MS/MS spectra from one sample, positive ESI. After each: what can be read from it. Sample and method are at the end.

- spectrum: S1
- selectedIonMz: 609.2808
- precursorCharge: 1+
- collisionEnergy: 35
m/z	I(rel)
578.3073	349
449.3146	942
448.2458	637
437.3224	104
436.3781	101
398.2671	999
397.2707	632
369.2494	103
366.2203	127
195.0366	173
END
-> Best ion formula, uncertain: C33H41N2O9+. A better scan would help confirm this. Retention time: 2959 s.

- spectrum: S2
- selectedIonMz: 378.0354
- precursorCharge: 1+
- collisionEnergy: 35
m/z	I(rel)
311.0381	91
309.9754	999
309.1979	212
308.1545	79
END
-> Reads as inorganic or metal-containing ion. A better scan would help confirm this. Retention time: 2960 s.

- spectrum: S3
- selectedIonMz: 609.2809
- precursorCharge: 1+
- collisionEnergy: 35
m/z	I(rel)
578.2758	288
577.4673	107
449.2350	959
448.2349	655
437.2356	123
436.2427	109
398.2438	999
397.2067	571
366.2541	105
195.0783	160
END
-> Tentatively Reserpine, COC(=O)C1C2CC3c4[nH]c5cc(OC)ccc5c4CCN3CC2CC(OC(=O)c2cc(OC)c(OC)c(OC)c2)C1OC (C33H40N2O9, [M+H]+). A better scan would help confirm this. Retention time: 2961 s.
Structure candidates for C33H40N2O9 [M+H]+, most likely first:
- Reserpine, COC(=O)C1C2CC3c4[nH]c5cc(OC)ccc5c4CCN3CC2CC(OC(=O)c2cc(OC)c(OC)c(OC)c2)C1OC (0.53)
- Methoserpidine, COC(=O)C1C2CC3c4[nH]c5ccc(OC)cc5c4CCN3CC2CC(OC(=O)c2cc(OC)c(OC)c(OC)c2)C1OC (0.21)
- none of these (0.26)
Annotated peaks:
- m/z 195.0783 C9H11N2O3+
- m/z 448.2349 C24H34NO7+

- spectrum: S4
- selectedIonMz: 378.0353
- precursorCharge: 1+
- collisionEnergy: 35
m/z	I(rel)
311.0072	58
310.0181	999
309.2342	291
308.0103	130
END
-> Reads as inorganic or metal-containing ion. A better scan would help confirm this. Retention time: 2962 s.

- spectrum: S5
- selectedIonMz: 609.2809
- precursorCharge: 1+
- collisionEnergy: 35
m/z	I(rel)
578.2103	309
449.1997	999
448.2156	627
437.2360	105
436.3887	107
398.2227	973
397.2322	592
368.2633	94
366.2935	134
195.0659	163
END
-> Tentatively Reserpine, COC(=O)C1C2CC3c4[nH]c5cc(OC)ccc5c4CCN3CC2CC(OC(=O)c2cc(OC)c(OC)c(OC)c2)C1OC (C33H40N2O9, [M+H]+). A better scan would help confirm this. Retention time: 2963 s.
Structure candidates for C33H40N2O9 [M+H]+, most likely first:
- Reserpine, COC(=O)C1C2CC3c4[nH]c5cc(OC)ccc5c4CCN3CC2CC(OC(=O)c2cc(OC)c(OC)c(OC)c2)C1OC (0.58)
- Methoserpidine, COC(=O)C1C2CC3c4[nH]c5ccc(OC)cc5c4CCN3CC2CC(OC(=O)c2cc(OC)c(OC)c(OC)c2)C1OC (0.11)
- none of these (0.31)
Annotated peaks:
- m/z 195.0659 C10H11O4+
- m/z 397.2322 C20H33N2O6+

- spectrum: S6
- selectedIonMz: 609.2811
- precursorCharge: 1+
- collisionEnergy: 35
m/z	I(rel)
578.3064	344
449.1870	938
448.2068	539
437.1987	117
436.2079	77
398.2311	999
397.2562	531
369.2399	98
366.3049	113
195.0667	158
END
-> Tentatively Reserpine, COC(=O)C1C2CC3c4[nH]c5cc(OC)ccc5c4CCN3CC2CC(OC(=O)c2cc(OC)c(OC)c(OC)c2)C1OC (C33H40N2O9, [M+H]+). A better scan would help confirm this. Retention time: 2965 s.
Structure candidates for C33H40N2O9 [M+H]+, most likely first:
- Reserpine, COC(=O)C1C2CC3c4[nH]c5cc(OC)ccc5c4CCN3CC2CC(OC(=O)c2cc(OC)c(OC)c(OC)c2)C1OC (0.52)
- Methoserpidine, COC(=O)C1C2CC3c4[nH]c5ccc(OC)cc5c4CCN3CC2CC(OC(=O)c2cc(OC)c(OC)c(OC)c2)C1OC (0.11)
- COC(=O)C1C2CC3C4N=c5cc(OC)ccc5=C4CCN3CC2CC(OC(=O)c2cc(OC)c(OC)c(OC)c2)C1OC (0.03)
- none of these (0.34)
Annotated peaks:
- m/z 195.0667 C10H11O4+
- m/z 398.2311 C24H32NO4+
- m/z 437.1987 C26H29O6+

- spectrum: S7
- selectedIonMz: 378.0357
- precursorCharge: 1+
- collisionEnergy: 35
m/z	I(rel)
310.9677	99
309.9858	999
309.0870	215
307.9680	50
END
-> Reads as inorganic or metal-containing ion. Retention time: 2966 s.

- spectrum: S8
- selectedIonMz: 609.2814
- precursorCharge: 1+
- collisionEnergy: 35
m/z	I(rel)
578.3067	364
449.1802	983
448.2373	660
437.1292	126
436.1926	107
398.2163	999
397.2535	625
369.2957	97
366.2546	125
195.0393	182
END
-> Tentatively Reserpine, COC(=O)C1C2CC3c4[nH]c5cc(OC)ccc5c4CCN3CC2CC(OC(=O)c2cc(OC)c(OC)c(OC)c2)C1OC (C33H40N2O9, [M+H]+). A better scan would help confirm this. Retention time: 2967 s.
Structure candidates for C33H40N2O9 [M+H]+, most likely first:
- Reserpine, COC(=O)C1C2CC3c4[nH]c5cc(OC)ccc5c4CCN3CC2CC(OC(=O)c2cc(OC)c(OC)c(OC)c2)C1OC (0.58)
- Methoserpidine, COC(=O)C1C2CC3c4[nH]c5ccc(OC)cc5c4CCN3CC2CC(OC(=O)c2cc(OC)c(OC)c(OC)c2)C1OC (0.11)
- none of these (0.31)
Annotated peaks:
- m/z 195.0393 C8H7N2O4+
- m/z 398.2163 C20H32NO7+
- m/z 436.1926 C22H30NO8+
- m/z 449.1802 C23H29O9+

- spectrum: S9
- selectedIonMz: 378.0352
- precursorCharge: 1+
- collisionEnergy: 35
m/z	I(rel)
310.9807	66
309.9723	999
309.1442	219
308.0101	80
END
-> Reads as inorganic or metal-containing ion. Retention time: 2968 s.

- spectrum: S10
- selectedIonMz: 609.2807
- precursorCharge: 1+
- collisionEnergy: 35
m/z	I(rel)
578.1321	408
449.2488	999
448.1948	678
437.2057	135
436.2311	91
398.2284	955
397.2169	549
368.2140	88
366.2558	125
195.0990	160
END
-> Best ion formula, uncertain: C33H41N2O9+. Retention time: 2969 s.
Annotated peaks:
- m/z 195.0990 C6H15N2O5+
- m/z 437.2057 C25H29N2O5+

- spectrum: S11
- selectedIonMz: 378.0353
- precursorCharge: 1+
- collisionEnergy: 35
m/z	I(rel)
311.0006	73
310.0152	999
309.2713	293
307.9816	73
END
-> Reads as inorganic or metal-containing ion. A better scan would help confirm this. Retention time: 2969 s.

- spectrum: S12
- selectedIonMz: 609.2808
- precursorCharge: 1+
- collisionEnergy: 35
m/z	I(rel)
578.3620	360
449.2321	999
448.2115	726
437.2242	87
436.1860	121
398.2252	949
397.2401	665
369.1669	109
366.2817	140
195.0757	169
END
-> Tentatively Reserpine, COC(=O)C1C2CC3c4[nH]c5cc(OC)ccc5c4CCN3CC2CC(OC(=O)c2cc(OC)c(OC)c(OC)c2)C1OC (C33H40N2O9, [M+H]+). A better scan would help confirm this. Retention time: 2970 s.
Structure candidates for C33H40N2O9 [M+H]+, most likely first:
- Reserpine, COC(=O)C1C2CC3c4[nH]c5cc(OC)ccc5c4CCN3CC2CC(OC(=O)c2cc(OC)c(OC)c(OC)c2)C1OC (0.52)
- Methoserpidine, COC(=O)C1C2CC3c4[nH]c5ccc(OC)cc5c4CCN3CC2CC(OC(=O)c2cc(OC)c(OC)c(OC)c2)C1OC (0.11)
- COC(=O)C1C2CC3C4N=c5cc(OC)ccc5=C4CCN3CC2CC(OC(=O)c2cc(OC)c(OC)c(OC)c2)C1OC (0.03)
- none of these (0.34)
Annotated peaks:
- m/z 195.0757 C9H11N2O3+
- m/z 366.2817 C25H36NO+
- m/z 437.2242 C22H33N2O7+
- m/z 448.2115 C27H30NO5+

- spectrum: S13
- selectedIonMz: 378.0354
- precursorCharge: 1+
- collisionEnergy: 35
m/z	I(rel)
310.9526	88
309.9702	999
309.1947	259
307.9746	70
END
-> Reads as inorganic or metal-containing ion. Retention time: 2971 s.

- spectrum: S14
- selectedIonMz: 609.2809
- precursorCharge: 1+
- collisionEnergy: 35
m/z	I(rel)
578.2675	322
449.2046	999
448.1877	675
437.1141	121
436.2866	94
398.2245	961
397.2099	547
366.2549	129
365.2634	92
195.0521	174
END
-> Tentatively Reserpine, COC(=O)C1C2CC3c4[nH]c5cc(OC)ccc5c4CCN3CC2CC(OC(=O)c2cc(OC)c(OC)c(OC)c2)C1OC (C33H40N2O9, [M+H]+). A better scan would help confirm this. Retention time: 2972 s.
Structure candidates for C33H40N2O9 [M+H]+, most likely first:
- Reserpine, COC(=O)C1C2CC3c4[nH]c5cc(OC)ccc5c4CCN3CC2CC(OC(=O)c2cc(OC)c(OC)c(OC)c2)C1OC (0.53)
- Methoserpidine, COC(=O)C1C2CC3c4[nH]c5ccc(OC)cc5c4CCN3CC2CC(OC(=O)c2cc(OC)c(OC)c(OC)c2)C1OC (0.23)
- none of these (0.24)
Annotated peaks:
- m/z 397.2099 C23H29N2O4+
- m/z 436.2866 C28H38NO3+

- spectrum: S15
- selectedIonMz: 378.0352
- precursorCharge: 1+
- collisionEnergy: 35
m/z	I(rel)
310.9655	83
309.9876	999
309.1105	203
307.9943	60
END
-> Reads as inorganic or metal-containing ion. A better scan would help confirm this. Retention time: 2975 s.

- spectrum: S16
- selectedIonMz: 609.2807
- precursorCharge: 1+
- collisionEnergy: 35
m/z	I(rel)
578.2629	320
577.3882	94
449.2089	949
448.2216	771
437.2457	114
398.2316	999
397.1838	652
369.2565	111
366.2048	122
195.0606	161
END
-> Tentatively Reserpine, COC(=O)C1C2CC3c4[nH]c5cc(OC)ccc5c4CCN3CC2CC(OC(=O)c2cc(OC)c(OC)c(OC)c2)C1OC (C33H40N2O9, [M+H]+). A better scan would help confirm this. Retention time: 2976 s.
Structure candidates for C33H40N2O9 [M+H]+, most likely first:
- Reserpine, COC(=O)C1C2CC3c4[nH]c5cc(OC)ccc5c4CCN3CC2CC(OC(=O)c2cc(OC)c(OC)c(OC)c2)C1OC (0.52)
- Methoserpidine, COC(=O)C1C2CC3c4[nH]c5ccc(OC)cc5c4CCN3CC2CC(OC(=O)c2cc(OC)c(OC)c(OC)c2)C1OC (0.10)
- none of these (0.38)
Annotated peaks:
- m/z 195.0606 C5H11N2O6+
- m/z 366.2048 C23H28NO3+
- m/z 398.2316 C24H32NO4+

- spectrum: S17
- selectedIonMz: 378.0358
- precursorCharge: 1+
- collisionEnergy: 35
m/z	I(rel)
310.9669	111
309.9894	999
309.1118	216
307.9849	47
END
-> Reads as inorganic or metal-containing ion. A better scan would help confirm this. Retention time: 2977 s.

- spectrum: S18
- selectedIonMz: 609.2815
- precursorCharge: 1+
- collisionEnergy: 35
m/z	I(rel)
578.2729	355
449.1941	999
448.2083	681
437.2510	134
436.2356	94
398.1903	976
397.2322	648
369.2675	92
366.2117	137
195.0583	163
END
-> Tentatively Reserpine, COC(=O)C1C2CC3c4[nH]c5cc(OC)ccc5c4CCN3CC2CC(OC(=O)c2cc(OC)c(OC)c(OC)c2)C1OC (C33H40N2O9, [M+H]+). A better scan would help confirm this. Retention time: 2978 s.
Structure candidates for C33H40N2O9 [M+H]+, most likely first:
- Reserpine, COC(=O)C1C2CC3c4[nH]c5cc(OC)ccc5c4CCN3CC2CC(OC(=O)c2cc(OC)c(OC)c(OC)c2)C1OC (0.52)
- Methoserpidine, COC(=O)C1C2CC3c4[nH]c5ccc(OC)cc5c4CCN3CC2CC(OC(=O)c2cc(OC)c(OC)c(OC)c2)C1OC (0.11)
- COC(=O)C1C2CC3C4N=c5cc(OC)ccc5=C4CCN3CC2CC(OC(=O)c2cc(OC)c(OC)c(OC)c2)C1OC (0.03)
- none of these (0.34)
Annotated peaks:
- m/z 366.2117 C16H32NO8+
- m/z 397.2322 C20H33N2O6+
- m/z 398.1903 C30H24N+

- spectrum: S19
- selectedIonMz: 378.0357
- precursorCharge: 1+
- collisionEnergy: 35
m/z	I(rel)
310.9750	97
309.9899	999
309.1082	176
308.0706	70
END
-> Reads as inorganic or metal-containing ion. A better scan would help confirm this. Retention time: 2979 s.

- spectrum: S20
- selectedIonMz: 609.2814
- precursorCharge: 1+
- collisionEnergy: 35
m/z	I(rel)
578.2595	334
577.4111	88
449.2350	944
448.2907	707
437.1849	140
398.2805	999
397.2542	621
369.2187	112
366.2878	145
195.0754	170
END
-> Best ion formula, uncertain: C33H41N2O9+. A better scan would help confirm this. Retention time: 2980 s.
Annotated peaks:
- m/z 195.0754 C9H11N2O3+

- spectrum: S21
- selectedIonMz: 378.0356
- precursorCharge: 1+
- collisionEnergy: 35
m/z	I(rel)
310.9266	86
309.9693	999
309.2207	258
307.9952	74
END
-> Reads as inorganic or metal-containing ion. A better scan would help confirm this. Retention time: 2981 s.

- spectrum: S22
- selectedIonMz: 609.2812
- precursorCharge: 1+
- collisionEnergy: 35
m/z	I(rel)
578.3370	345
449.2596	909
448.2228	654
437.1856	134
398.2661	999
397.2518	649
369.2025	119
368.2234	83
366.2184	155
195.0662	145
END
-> Best ion formula, uncertain: C33H41N2O9+. A better scan would help confirm this. Retention time: 2982 s.
Annotated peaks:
- m/z 195.0662 C10H11O4+
- m/z 368.2234 C23H30NO3+
- m/z 449.2596 C31H33N2O+

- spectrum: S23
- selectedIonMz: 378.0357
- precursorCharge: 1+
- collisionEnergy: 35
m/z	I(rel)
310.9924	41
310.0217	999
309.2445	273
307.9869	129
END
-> Reads as inorganic or metal-containing ion. A better scan would help confirm this. Retention time: 2982 s.

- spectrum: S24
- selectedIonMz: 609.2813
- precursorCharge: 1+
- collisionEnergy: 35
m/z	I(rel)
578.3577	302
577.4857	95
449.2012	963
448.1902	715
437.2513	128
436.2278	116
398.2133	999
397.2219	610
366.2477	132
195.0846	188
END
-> Tentatively Reserpine, COC(=O)C1C2CC3c4[nH]c5cc(OC)ccc5c4CCN3CC2CC(OC(=O)c2cc(OC)c(OC)c(OC)c2)C1OC (C33H40N2O9, [M+H]+). A better scan would help confirm this. Retention time: 2983 s.
Structure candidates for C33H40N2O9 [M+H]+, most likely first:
- Reserpine, COC(=O)C1C2CC3c4[nH]c5cc(OC)ccc5c4CCN3CC2CC(OC(=O)c2cc(OC)c(OC)c(OC)c2)C1OC (0.52)
- Methoserpidine, COC(=O)C1C2CC3c4[nH]c5ccc(OC)cc5c4CCN3CC2CC(OC(=O)c2cc(OC)c(OC)c(OC)c2)C1OC (0.10)
- none of these (0.38)
Annotated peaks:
- m/z 195.0846 C7H15O6+
- m/z 398.2133 C27H28NO2+
- m/z 436.2278 C30H30NO2+
- m/z 448.1902 C30H26NO3+

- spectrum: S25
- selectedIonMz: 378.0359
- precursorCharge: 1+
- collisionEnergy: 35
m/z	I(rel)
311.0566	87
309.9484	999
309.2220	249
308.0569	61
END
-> Reads as inorganic or metal-containing ion. A better scan would help confirm this. Retention time: 2984 s.

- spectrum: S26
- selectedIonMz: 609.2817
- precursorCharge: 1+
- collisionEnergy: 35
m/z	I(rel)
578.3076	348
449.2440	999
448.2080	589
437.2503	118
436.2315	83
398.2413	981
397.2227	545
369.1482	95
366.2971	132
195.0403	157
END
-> Tentatively Reserpine, COC(=O)C1C2CC3c4[nH]c5cc(OC)ccc5c4CCN3CC2CC(OC(=O)c2cc(OC)c(OC)c(OC)c2)C1OC (C33H40N2O9, [M+H]+). A better scan would help confirm this. Retention time: 2985 s.
Structure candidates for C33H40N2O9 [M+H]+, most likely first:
- Reserpine, COC(=O)C1C2CC3c4[nH]c5cc(OC)ccc5c4CCN3CC2CC(OC(=O)c2cc(OC)c(OC)c(OC)c2)C1OC (0.58)
- Methoserpidine, COC(=O)C1C2CC3c4[nH]c5ccc(OC)cc5c4CCN3CC2CC(OC(=O)c2cc(OC)c(OC)c(OC)c2)C1OC (0.06)
- none of these (0.36)
Annotated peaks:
- m/z 195.0403 C8H7N2O4+
- m/z 369.1482 C25H21O3+
- m/z 397.2227 C21H33O7+
- m/z 436.2315 C23H34NO7+

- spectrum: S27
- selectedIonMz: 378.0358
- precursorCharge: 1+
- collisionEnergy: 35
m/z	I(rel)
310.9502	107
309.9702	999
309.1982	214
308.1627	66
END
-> Reads as inorganic or metal-containing ion. Retention time: 2986 s.

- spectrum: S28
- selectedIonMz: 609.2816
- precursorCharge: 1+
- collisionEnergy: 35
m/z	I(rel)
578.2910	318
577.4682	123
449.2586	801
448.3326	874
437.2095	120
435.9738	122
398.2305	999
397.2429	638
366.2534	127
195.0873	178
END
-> Tentatively Reserpine, COC(=O)C1C2CC3c4[nH]c5cc(OC)ccc5c4CCN3CC2CC(OC(=O)c2cc(OC)c(OC)c(OC)c2)C1OC (C33H40N2O9, [M+H]+). A better scan would help confirm this. Retention time: 2987 s.
Structure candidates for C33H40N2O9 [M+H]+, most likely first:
- Reserpine, COC(=O)C1C2CC3c4[nH]c5cc(OC)ccc5c4CCN3CC2CC(OC(=O)c2cc(OC)c(OC)c(OC)c2)C1OC (0.52)
- Methoserpidine, COC(=O)C1C2CC3c4[nH]c5ccc(OC)cc5c4CCN3CC2CC(OC(=O)c2cc(OC)c(OC)c(OC)c2)C1OC (0.10)
- none of these (0.38)
Annotated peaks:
- m/z 195.0873 C7H15O6+
- m/z 398.2305 C24H32NO4+
- m/z 449.2586 C31H33N2O+

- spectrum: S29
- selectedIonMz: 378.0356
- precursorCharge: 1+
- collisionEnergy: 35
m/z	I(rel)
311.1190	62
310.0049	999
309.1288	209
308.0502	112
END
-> Reads as inorganic or metal-containing ion. A better scan would help confirm this. Retention time: 2988 s.

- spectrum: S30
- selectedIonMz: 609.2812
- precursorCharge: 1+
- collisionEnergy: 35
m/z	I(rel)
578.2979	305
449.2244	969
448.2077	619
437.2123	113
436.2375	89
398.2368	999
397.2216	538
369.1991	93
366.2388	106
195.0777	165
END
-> Best ion formula, uncertain: C33H41N2O9+. A better scan would help confirm this. Retention time: 2989 s.
Annotated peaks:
- m/z 195.0777 C9H11N2O3+
- m/z 437.2123 C30H29O3+

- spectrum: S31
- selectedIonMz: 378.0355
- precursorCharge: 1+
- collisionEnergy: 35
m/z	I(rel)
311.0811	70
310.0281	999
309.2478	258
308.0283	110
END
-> Reads as inorganic or metal-containing ion. A better scan would help confirm this. Retention time: 2990 s.

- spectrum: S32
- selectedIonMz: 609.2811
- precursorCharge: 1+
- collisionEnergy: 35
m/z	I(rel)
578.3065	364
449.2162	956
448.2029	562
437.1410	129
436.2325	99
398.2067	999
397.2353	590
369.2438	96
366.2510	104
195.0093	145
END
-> Tentatively Reserpine, COC(=O)C1C2CC3c4[nH]c5cc(OC)ccc5c4CCN3CC2CC(OC(=O)c2cc(OC)c(OC)c(OC)c2)C1OC (C33H40N2O9, [M+H]+). A better scan would help confirm this. Retention time: 2991 s.
Structure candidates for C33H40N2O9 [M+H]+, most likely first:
- Reserpine, COC(=O)C1C2CC3c4[nH]c5cc(OC)ccc5c4CCN3CC2CC(OC(=O)c2cc(OC)c(OC)c(OC)c2)C1OC (0.58)
- Methoserpidine, COC(=O)C1C2CC3c4[nH]c5ccc(OC)cc5c4CCN3CC2CC(OC(=O)c2cc(OC)c(OC)c(OC)c2)C1OC (0.06)
- none of these (0.36)
Annotated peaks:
- m/z 369.2438 C24H33O3+
- m/z 436.2325 C23H34NO7+
- m/z 449.2162 C24H33O8+

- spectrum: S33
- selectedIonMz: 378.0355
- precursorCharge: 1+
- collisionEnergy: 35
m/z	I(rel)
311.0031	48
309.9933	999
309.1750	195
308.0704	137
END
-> Reads as inorganic or metal-containing ion. A better scan would help confirm this. Retention time: 2992 s.

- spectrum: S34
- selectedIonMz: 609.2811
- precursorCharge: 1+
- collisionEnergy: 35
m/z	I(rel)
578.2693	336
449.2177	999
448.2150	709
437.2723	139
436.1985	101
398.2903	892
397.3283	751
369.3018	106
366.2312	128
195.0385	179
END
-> Tentatively Reserpine, COC(=O)C1C2CC3c4[nH]c5cc(OC)ccc5c4CCN3CC2CC(OC(=O)c2cc(OC)c(OC)c(OC)c2)C1OC (C33H40N2O9, [M+H]+). A better scan would help confirm this. Retention time: 2993 s.
Structure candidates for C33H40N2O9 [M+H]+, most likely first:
- Reserpine, COC(=O)C1C2CC3c4[nH]c5cc(OC)ccc5c4CCN3CC2CC(OC(=O)c2cc(OC)c(OC)c(OC)c2)C1OC (0.52)
- Methoserpidine, COC(=O)C1C2CC3c4[nH]c5ccc(OC)cc5c4CCN3CC2CC(OC(=O)c2cc(OC)c(OC)c(OC)c2)C1OC (0.14)
- none of these (0.34)
Annotated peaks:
- m/z 195.0385 C8H7N2O4+
- m/z 436.1985 C22H30NO8+
- m/z 449.2177 C24H33O8+

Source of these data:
Listed for the study as a whole: Jatropha curcas, blank sample
MS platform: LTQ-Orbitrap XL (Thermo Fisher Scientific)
Sample metadata: organism: Jatropha curcas; dev stage: stage 3; tissue: fruit; isolate: KDRI2022_SE15_JC0003
Study: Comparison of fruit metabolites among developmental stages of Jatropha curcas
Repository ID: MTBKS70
